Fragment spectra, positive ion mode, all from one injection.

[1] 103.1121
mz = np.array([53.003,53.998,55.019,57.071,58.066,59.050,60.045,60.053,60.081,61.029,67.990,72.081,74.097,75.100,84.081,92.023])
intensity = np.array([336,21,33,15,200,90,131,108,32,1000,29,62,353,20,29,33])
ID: Small ions: 74.097 C4H12N+, 72.081 C4H10N+. No formula scored well. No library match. Observed at 942 s.

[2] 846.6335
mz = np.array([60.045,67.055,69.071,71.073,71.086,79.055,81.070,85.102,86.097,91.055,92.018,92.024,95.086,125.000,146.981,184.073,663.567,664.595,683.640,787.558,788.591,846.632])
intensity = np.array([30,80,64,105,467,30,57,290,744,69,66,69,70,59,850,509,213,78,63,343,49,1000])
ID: Best ion formula, uncertain: C48H90NNaO7P+. Observed at 943 s.
Peaks:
- 846.632 precursor
- 146.981 C2H5NaO4P+
- 95.086 C7H11+
- 91.055 C7H7+
- 86.097 C5H12N+
- 85.102 C6H13+
- 81.070 C6H9+
- 71.086 C5H11+
- 69.071 C5H9+
- 67.055 C5H7+

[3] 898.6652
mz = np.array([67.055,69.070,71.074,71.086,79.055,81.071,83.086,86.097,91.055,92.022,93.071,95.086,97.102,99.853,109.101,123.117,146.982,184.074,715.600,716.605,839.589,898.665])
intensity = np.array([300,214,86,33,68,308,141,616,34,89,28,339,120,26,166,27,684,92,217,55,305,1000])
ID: Likely the lipid PC O-44:6 (C52H94NO7P, [M+Na]+). Another ion of the same compound would help confirm this. Observed at 943 s.
Peaks:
- 898.665 precursor
- 146.982 C2H5NaO4P+
- 109.101 C8H13+
- 97.102 C7H13+
- 95.086 C7H11+
- 93.071 C7H9+
- 91.055 C7H7+
- 86.097 C5H12N+
- 83.086 C6H11+
- 81.071 C6H9+
- 79.055 C6H7+
- 71.086 C5H11+
- 69.070 C5H9+
- 67.055 C5H7+

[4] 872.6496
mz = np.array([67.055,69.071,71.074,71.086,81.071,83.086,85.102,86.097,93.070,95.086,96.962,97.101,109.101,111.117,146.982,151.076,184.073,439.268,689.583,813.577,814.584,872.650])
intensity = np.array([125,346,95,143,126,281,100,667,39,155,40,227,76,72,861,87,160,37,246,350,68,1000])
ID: Best ion formula, uncertain: C50H92NNaO7P+. Observed at 944 s.
Peaks:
- 872.650 precursor
- 813.577 C47H83NaO7P+ (C3H9N lost)
- 151.076 C9H11O2+
- 146.982 C2H5NaO4P+
- 111.117 C8H15+
- 109.101 C8H13+
- 97.101 C7H13+
- 95.086 C7H11+
- 93.070 C7H9+
- 86.097 C5H12N+
- 85.102 C6H13+
- 83.086 C6H11+
- 81.071 C6H9+
- 71.086 C5H11+
- 69.071 C5H9+
- 67.055 C5H7+

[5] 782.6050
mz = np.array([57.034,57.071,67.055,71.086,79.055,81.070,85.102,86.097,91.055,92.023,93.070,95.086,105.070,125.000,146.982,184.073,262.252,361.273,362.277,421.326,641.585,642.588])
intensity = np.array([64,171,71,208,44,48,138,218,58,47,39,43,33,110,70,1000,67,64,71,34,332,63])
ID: Best ion formula, uncertain: C45H85NO7P+. Likely class: Glycerophospholipids. A better scan would help confirm this. Observed at 944 s.
Peaks:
- 184.073 C5H15NO4P+
- 125.000 C2H6O4P+
- 95.086 C7H11+
- 91.055 C7H7+
- 86.097 C5H12N+
- 85.102 C6H13+
- 81.070 C6H9+
- 79.055 C6H7+
- 71.086 C5H11+
- 67.055 C5H7+
- 57.071 C4H9+
- 57.034 C3H5O+

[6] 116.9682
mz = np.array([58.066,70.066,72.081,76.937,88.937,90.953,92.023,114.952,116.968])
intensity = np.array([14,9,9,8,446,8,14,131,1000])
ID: Reads as inorganic or metal-containing ion. Observed at 945 s.

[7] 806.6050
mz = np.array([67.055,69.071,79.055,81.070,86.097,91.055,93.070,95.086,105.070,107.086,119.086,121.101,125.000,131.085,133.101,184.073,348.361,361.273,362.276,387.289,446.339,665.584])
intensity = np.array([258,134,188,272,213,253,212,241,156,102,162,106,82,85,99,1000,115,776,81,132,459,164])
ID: Best ion formula, uncertain: C47H85NO7P+. Likely class: Glycerophospholipids. Observed at 945 s.
Peaks:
- 446.339 C28H46O4+•
- 184.073 C5H15NO4P+
- 133.101 C10H13+
- 131.085 C10H11+
- 125.000 C2H6O4P+
- 121.101 C9H13+
- 119.086 C9H11+
- 107.086 C8H11+
- 105.070 C8H9+
- 95.086 C7H11+
- 93.070 C7H9+
- 91.055 C7H7+
- 86.097 C5H12N+
- 81.070 C6H9+
- 79.055 C6H7+
- 69.071 C5H9+
- 67.055 C5H7+

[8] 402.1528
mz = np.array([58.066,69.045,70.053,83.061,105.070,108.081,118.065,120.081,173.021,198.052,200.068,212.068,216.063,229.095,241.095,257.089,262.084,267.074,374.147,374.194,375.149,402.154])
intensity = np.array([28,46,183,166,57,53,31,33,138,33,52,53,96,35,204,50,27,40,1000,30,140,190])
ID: Small ions: 108.081 C7H10N+, 105.070 C8H9+. No formula scored well. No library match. Observed at 945 s.

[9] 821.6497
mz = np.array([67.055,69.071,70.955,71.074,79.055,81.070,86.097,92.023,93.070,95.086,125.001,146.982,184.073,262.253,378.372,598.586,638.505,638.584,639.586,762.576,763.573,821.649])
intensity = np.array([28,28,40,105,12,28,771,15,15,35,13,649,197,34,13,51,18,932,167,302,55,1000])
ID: Composition C46H91N2NaO6P+; not identified further. Likely class: Sphingolipids. Observed at 946 s.
Peaks:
- 821.649 precursor
- 763.573 C42H81N2NaO6P+ (C4H10 lost)
- 146.982 C2H5NaO4P+
- 86.097 C5H12N+

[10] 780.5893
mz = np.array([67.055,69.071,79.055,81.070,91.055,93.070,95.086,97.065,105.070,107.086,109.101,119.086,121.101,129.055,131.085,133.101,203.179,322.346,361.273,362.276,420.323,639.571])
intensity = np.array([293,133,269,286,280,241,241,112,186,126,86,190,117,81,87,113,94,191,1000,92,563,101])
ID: Composition C45H83NO7P+; not identified further. Likely class: Glycerophospholipids. Observed at 946 s.
Peaks:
- 639.571 C43H75O3+
- 203.179 C15H23+
- 133.101 C10H13+
- 131.085 C10H11+
- 129.055 C6H9O3+
- 121.101 C9H13+
- 119.086 C9H11+
- 109.101 C8H13+
- 107.086 C8H11+
- 105.070 C8H9+
- 97.065 C6H9O+
- 95.086 C7H11+
- 93.070 C7H9+
- 91.055 C7H7+
- 81.070 C6H9+
- 79.055 C6H7+
- 69.071 C5H9+
- 67.055 C5H7+

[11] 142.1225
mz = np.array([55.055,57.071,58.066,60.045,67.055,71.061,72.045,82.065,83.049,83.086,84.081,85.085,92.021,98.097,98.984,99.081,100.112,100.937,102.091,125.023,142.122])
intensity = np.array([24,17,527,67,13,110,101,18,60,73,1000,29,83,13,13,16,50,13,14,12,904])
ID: Ion C8H16NO+, likely [M+H]+ of C8H15NO; structure open. Observed at 947 s.
Peaks:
- 142.122 precursor
- 100.112 C6H14N+ (C2H2O lost)
- 84.081 C5H10N+ (C3H6O lost)
- 83.086 C6H11+ (C2H5NO lost)
- 83.049 C5H7O+ (C3H9N lost)
- 72.045 C3H6NO+ (C5H10 lost)
- 60.045 C2H6NO+ (C6H10 lost)
- 58.066 C3H8N+ (C5H8O lost)

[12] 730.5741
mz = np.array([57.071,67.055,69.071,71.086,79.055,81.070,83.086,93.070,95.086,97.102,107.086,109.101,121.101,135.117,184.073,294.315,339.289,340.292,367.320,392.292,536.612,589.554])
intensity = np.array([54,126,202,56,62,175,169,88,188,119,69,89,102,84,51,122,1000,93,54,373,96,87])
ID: Composition C41H81NO7P+; not identified further. Observed at 947 s.

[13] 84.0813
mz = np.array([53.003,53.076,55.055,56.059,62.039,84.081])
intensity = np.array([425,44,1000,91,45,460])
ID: Best ion formula, uncertain: C5H10N+. Observed at 947 s.
Peaks:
- 84.081 precursor
- 55.055 C4H7+ (CH3N lost)

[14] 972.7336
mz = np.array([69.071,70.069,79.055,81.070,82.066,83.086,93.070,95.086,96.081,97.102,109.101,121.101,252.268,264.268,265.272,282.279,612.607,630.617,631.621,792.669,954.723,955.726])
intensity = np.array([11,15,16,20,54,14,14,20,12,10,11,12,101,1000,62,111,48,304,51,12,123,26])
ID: Composition C54H102NO13+; not identified further. Observed at 947 s.

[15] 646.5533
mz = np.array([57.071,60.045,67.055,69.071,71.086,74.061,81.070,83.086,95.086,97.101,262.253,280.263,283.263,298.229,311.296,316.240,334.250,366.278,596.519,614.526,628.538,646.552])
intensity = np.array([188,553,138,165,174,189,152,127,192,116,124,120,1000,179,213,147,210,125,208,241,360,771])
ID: Small ions: 97.101 C7H13+, 95.086 C7H11+, 83.086 C6H11+, 81.070 C6H9+, 74.061 C3H8NO+, 71.086 C5H11+, 69.071 C5H9+, 67.055 C5H7+. No formula scored well. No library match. Observed at 949 s.

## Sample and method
Acquired on: Q-Exactive MS
Study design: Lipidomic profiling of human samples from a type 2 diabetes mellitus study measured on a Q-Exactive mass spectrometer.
Run type: pooled QC
Study: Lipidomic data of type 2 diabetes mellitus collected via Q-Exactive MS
Keywords: metabolomics
Accession: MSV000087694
